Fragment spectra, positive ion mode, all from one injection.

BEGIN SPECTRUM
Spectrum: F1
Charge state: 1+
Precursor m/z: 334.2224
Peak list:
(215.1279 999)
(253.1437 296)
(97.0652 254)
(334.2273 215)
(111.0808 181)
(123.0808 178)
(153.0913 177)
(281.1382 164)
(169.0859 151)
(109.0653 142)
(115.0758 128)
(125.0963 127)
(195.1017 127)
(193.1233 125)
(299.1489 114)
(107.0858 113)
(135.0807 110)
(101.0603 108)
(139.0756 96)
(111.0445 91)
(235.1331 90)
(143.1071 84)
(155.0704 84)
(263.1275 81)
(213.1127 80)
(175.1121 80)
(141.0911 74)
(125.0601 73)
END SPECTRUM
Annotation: Tentative composition C16H32NO6+. This ion alone may not settle the call. It comes off at 4.1 min.
Assigned peaks: 334.2273 C16H32NO6+ precursor; 253.1437 C14H21O4+ loss of C2H11NO2; 235.1331 C14H19O3+ loss of C2H13NO3; 215.1279 C11H19O4+; 175.1121 C12H15O+; 169.0859 C9H13O3+; 155.0704 C8H11O3+; 153.0913 C9H13O2+; 143.1071 C8H15O2+; 141.0911 C8H13O2+; 139.0756 C8H11O2+; 135.0807 C9H11O+; 125.0963 C8H13O+; 125.0601 C7H9O2+; 115.0758 C6H11O2+; 111.0808 C7H11O+; 111.0445 C6H7O2+; 109.0653 C7H9O+; 107.0858 C8H11+; 101.0603 C5H9O2+; 97.0652 C6H9O+

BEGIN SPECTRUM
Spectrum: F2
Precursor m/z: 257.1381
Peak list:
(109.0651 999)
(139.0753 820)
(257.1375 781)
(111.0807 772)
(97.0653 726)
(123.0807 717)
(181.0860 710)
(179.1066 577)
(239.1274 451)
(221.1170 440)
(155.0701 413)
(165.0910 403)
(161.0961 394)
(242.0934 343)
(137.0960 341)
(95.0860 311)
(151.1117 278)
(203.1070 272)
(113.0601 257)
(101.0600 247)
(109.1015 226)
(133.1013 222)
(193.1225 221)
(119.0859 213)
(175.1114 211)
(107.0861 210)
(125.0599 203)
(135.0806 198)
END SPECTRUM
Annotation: Likely formula C13H20O5 ([M+H]+, ion C13H21O5+). A better scan would help confirm this. It comes off at 4.1 min.
Assigned peaks: 257.1375 C13H21O5+ precursor; 239.1274 C13H19O4+ loss of H2O; 221.1170 C13H17O3+ loss of 2 H2O; 203.1070 C13H15O2+ loss of 3 H2O; 193.1225 C12H17O2+ loss of CH2O2 + H2O; 181.0860 C10H13O3+ loss of C3H8O2; 179.1066 C11H15O2+ loss of C2H6O3; 175.1114 C12H15O+ loss of CH6O4; 165.0910 C10H13O2+ loss of C3H8O3; 161.0961 C11H13O+ loss of C2H8O4; 155.0701 C8H11O3+; 151.1117 C10H15O+; 139.0753 C8H11O2+; 135.0806 C9H11O+; 133.1013 C10H13+; 125.0599 C7H9O2+; 119.0859 C9H11+; 113.0601 C6H9O2+; 111.0807 C7H11O+; 109.1015 C8H13+; 109.0651 C7H9O+; 107.0861 C8H11+; 101.0600 C5H9O2+; 97.0653 C6H9O+; 95.0860 C7H11+

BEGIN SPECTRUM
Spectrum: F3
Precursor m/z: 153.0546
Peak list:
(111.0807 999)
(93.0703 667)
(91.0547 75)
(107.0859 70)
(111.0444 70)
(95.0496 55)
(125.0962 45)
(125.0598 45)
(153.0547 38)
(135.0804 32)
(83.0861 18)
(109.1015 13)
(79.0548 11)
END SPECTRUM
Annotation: Ion formula C8H9O3+; adduct and structure open. Some main peaks are unassigned, so the spectrum may be mixed. It comes off at 4.1 min.

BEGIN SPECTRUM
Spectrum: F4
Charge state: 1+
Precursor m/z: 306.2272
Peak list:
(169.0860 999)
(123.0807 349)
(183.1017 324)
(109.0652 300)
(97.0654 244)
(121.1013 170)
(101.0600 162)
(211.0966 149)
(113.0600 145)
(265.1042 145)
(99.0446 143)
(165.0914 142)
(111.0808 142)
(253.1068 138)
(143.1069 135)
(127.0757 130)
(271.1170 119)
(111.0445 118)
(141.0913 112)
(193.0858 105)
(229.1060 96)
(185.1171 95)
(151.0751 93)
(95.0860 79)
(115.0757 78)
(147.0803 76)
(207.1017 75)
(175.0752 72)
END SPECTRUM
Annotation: Tentative composition C15H32NO5+. This spectrum alone may not be enough to confirm it. It comes off at 4.1 min.
Assigned peaks: 165.0914 C10H13O2+; 151.0751 C9H11O2+; 147.0803 C10H11O+; 143.1069 C8H15O2+; 141.0913 C8H13O2+; 127.0757 C7H11O2+; 115.0757 C6H11O2+; 113.0600 C6H9O2+; 111.0808 C7H11O+; 111.0445 C6H7O2+; 109.0652 C7H9O+; 101.0600 C5H9O2+; 99.0446 C5H7O2+; 97.0654 C6H9O+; 95.0860 C7H11+

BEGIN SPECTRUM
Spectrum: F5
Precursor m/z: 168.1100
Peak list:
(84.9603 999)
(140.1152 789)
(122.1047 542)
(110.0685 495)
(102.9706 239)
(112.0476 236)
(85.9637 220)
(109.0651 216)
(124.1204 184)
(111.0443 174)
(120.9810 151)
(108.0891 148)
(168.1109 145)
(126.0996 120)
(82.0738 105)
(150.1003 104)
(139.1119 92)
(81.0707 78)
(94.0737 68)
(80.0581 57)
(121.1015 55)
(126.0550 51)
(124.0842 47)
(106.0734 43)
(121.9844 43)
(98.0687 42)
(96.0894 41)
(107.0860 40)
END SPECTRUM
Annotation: Ion formula C10H15O2+; adduct and structure open. The selected precursor is its M+1 isotope peak. It comes off at 4.2 min.

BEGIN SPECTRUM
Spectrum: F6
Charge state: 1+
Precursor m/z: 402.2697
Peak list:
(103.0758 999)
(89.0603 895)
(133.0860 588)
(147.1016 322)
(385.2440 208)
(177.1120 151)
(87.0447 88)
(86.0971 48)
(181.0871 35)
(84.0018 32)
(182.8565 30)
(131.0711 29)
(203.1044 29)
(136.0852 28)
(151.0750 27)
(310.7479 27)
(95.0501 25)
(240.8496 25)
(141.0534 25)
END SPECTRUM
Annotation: Likely COCCOCCOCCOCCOCCOCCOCCOCCO (C17H36O9, [M+NH4]+). Likely class: Organooxygen compounds. It comes off at 4.2 min.
Assigned peaks: 385.2440 C17H37O9+ loss of NH3; 177.1120 C8H17O4+; 147.1016 C7H15O3+ (*CCOCCOCCOC); 133.0860 C6H13O3+; 103.0758 C5H11O2+ (*CCOCCOC); 89.0603 C4H9O2+; 87.0447 C4H7O2+
Structure candidates for C17H36O9 [M+NH4]+, most likely first: COCCOCCOCCOCCOCCOCCOCCOCCO 0.76; not listed 0.24

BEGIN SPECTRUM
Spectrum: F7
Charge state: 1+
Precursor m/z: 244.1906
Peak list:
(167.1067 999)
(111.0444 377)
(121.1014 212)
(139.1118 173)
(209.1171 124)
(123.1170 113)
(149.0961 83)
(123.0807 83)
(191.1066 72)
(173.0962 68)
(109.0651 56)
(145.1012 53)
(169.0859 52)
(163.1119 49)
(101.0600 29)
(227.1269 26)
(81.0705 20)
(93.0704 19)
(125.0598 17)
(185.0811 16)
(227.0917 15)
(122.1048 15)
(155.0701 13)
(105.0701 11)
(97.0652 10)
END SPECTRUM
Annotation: Likely formula C13H22O3 ([M+NH4]+, ion C13H26NO3+). It comes off at 4.2 min.
Assigned peaks: 167.1067 C10H15O2+ loss of C3H11NO; 163.1119 C11H15O+ loss of C2H11NO2; 149.0961 C10H13O+ loss of C3H13NO2; 145.1012 C11H13+ loss of C2H13NO3; 139.1118 C9H15O+; 123.1170 C9H15+; 111.0444 C6H7O2+; 109.0651 C7H9O+

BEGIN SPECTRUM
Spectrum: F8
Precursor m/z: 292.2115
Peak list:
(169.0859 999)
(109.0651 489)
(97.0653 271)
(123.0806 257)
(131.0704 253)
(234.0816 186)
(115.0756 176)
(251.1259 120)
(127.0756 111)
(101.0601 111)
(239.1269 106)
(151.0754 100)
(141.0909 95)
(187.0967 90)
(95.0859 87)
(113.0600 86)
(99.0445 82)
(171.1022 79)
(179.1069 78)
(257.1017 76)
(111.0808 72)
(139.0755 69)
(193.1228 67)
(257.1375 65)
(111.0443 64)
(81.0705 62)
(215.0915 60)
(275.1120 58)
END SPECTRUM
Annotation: Fragments with one fitting formula: 95.0859 C7H11+, 81.0705 C6H9+. Candidate ion formulas, none certain: C14H30NO5+, score 0.15. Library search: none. It comes off at 4.2 min.

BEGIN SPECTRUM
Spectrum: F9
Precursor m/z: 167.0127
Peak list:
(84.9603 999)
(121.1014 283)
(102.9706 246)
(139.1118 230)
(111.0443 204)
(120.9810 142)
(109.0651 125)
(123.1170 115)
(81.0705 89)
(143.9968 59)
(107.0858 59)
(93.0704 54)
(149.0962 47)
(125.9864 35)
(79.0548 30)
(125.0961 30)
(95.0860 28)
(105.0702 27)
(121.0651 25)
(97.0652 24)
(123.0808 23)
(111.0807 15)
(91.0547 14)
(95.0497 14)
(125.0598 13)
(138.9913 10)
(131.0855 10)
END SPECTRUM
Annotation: Reads as inorganic or metal-containing ion. A better scan would help confirm this. It comes off at 4.3 min.

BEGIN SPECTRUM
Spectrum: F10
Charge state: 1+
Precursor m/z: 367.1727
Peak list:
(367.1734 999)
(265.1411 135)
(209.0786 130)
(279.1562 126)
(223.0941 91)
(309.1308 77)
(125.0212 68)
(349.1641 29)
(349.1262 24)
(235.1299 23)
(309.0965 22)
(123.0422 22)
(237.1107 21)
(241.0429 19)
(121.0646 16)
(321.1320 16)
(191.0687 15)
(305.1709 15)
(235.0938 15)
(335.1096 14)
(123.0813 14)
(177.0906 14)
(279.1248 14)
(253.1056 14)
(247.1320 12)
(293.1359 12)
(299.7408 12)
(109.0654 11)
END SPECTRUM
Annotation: Likely formula C17H28O7 ([M+Na]+, ion C17H28NaO7+). It comes off at 4.3 min.
Assigned peaks: 367.1734 C17H28NaO7+ precursor; 349.1641 C17H26NaO6+ loss of H2O; 321.1320 C15H22NaO6+ loss of C2H6O; 309.1308 C14H22NaO6+ loss of C3H6O; 309.0965 C13H18NaO7+ loss of C4H10; 293.1359 C14H22NaO5+ loss of C3H6O2; 279.1562 C14H24NaO4+ loss of C3H4O3; 279.1248 C15H19O5+ loss of C2H9NaO2; 265.1411 C13H22NaO4+; 253.1056 C11H18NaO5+; 247.1320 C13H20NaO3+; 237.1107 C11H18NaO4+; 235.1299 C12H20NaO3+; 235.0938 C11H16NaO4+; 223.0941 C10H16NaO4+; 209.0786 C9H14NaO4+; 191.0687 C9H12NaO3+; 177.0906 C11H13O2+; 125.0212 C4H6NaO3+; 123.0422 C5H8NaO2+; 121.0646 C8H9O+; 109.0654 C7H9O+

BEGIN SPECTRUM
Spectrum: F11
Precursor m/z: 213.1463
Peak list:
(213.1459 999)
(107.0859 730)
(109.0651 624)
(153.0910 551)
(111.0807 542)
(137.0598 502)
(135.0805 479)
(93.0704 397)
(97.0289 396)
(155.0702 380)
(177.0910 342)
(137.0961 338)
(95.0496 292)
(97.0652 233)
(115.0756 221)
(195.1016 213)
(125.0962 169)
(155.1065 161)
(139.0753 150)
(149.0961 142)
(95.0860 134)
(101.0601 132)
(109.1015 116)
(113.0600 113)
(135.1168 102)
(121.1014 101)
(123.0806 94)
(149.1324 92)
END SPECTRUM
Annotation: No formula scored well. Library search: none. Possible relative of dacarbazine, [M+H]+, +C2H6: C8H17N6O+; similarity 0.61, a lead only. It comes off at 4.3 min.

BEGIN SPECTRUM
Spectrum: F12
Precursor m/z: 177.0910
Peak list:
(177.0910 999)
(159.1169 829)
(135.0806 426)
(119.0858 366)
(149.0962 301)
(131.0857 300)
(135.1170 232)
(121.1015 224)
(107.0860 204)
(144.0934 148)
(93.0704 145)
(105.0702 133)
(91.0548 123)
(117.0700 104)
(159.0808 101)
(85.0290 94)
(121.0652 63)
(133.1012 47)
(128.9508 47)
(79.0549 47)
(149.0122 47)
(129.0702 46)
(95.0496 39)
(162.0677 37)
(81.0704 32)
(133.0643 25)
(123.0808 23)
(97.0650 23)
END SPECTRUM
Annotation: Ion formula C11H13O2+; adduct and structure open. It comes off at 4.3 min.
Assigned peaks: 177.0910 C11H13O2+ precursor; 159.0808 C11H11O+ loss of H2O; 149.0962 C10H13O+ loss of CO; 135.0806 C9H11O+ loss of C2H2O; 133.1012 C10H13+ loss of CO2; 131.0857 C10H11+ loss of CH2O2; 129.0702 C10H9+ loss of CH4O2; 121.0652 C8H9O+ loss of C3H4O; 119.0858 C9H11+ loss of C2H2O2; 117.0700 C9H9+ loss of C2H4O2; 107.0860 C8H11+ loss of C3H2O2; 105.0702 C8H9+ loss of C3H4O2; 95.0496 C6H7O+ loss of C5H6O; 93.0704 C7H9+ loss of C4H4O2; 91.0548 C7H7+ loss of C4H6O2; 85.0290 C4H5O2+ loss of C7H8; 79.0549 C6H7+ loss of C5H6O2

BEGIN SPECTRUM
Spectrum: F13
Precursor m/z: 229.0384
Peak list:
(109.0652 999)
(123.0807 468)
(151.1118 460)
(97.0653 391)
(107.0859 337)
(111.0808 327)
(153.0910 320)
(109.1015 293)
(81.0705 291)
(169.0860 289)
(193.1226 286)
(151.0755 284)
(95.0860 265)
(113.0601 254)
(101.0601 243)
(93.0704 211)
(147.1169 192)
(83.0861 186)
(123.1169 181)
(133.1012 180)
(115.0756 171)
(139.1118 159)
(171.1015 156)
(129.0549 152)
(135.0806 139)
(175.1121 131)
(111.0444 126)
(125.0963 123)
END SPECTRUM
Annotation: Fragments with one fitting formula: 93.0704 C7H9+, 81.0705 C6H9+. No formula scored well. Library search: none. It comes off at 4.3 min.

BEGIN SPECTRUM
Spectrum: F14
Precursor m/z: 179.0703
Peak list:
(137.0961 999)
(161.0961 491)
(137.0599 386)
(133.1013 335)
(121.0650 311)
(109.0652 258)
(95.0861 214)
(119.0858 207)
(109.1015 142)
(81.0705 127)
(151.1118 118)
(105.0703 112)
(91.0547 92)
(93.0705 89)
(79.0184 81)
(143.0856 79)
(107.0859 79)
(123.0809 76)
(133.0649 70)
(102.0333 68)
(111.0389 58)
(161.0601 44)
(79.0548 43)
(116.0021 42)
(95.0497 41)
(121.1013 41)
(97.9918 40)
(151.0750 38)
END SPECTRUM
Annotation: Likely formula C10H10O3 ([M+H]+, ion C10H11O3+). It comes off at 4.4 min.

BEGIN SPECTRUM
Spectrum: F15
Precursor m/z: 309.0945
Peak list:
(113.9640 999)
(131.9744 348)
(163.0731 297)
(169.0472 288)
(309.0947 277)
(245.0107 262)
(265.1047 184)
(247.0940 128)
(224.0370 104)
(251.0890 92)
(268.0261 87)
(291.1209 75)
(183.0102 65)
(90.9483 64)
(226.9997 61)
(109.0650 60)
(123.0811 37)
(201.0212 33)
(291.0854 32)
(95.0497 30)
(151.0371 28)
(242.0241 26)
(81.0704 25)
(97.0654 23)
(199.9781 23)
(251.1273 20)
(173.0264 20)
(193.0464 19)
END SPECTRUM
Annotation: Tentative composition C13H18NaO7+. It comes off at 4.4 min.

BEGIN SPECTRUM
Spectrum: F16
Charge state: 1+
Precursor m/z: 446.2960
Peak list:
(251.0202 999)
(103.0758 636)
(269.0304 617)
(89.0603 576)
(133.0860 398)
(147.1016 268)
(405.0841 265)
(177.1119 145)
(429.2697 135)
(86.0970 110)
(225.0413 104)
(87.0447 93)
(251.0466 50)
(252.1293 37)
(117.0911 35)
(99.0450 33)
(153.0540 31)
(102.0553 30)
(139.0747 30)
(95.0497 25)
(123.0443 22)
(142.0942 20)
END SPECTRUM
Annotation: Likely formula C19H40O10 ([M+NH4]+, ion C19H44NO10+). Likely class: Organooxygen compounds. It comes off at 4.4 min.
Assigned peaks: 429.2697 C19H41O10+ loss of NH3; 177.1119 C8H17O4+; 147.1016 C7H15O3+; 133.0860 C6H13O3+; 103.0758 C5H11O2+; 89.0603 C4H9O2+; 87.0447 C4H7O2+
Structure candidates for C19H40O10 [M+NH4]+, most likely first: nonaethylene glycol monomethyl ether, COCCOCCOCCOCCOCCOCCOCCOCCOCCO 0.29; not listed 0.71

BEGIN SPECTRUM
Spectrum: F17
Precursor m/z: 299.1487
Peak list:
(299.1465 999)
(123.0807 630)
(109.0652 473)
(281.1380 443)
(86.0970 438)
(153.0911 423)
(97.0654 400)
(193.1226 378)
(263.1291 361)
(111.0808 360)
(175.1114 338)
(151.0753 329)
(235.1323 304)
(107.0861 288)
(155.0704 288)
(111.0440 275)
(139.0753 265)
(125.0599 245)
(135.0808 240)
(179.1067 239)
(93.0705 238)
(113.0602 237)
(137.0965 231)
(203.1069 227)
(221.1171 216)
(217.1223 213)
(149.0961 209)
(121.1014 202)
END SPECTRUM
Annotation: Mass differences fit H2O to 281.1380, 2 H2O to 263.1291, CH2O2 + H2O to 235.1323, C6H10O4 to 153.0911. Fragments with one fitting formula: 107.0861 C8H11+, 97.0654 C6H9O+, 93.0705 C7H9+, 86.0970 C5H12N+. No formula scored well. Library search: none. It comes off at 4.4 min.

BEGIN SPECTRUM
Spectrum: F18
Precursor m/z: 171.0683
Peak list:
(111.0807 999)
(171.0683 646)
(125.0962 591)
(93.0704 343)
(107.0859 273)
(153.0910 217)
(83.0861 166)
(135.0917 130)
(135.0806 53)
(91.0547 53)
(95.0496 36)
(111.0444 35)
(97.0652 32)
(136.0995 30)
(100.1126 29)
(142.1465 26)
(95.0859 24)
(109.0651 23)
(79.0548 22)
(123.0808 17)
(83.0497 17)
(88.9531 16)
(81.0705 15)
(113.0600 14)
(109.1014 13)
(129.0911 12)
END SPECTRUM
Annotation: Mass differences fit HCl to 135.0917. Fragments with one fitting formula: 135.0917 C8H11N2+, 107.0859 C8H11+, 93.0704 C7H9+, 91.0547 C7H7+, 83.0861 C6H11+. No formula scored well. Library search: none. It comes off at 4.5 min.

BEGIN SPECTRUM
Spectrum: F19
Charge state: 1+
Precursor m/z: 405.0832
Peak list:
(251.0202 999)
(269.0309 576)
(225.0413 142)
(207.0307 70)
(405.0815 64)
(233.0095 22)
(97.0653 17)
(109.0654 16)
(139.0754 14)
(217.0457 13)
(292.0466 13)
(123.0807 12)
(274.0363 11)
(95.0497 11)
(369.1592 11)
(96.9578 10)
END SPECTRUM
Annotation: Candidate ion formulas, none certain: C20H13N4O6+, score 0.15. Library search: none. It comes off at 4.5 min.

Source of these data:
MS platform: Q Exactive
Sample metadata: run type: blank; method: IODA acquisition, positive mode
Title: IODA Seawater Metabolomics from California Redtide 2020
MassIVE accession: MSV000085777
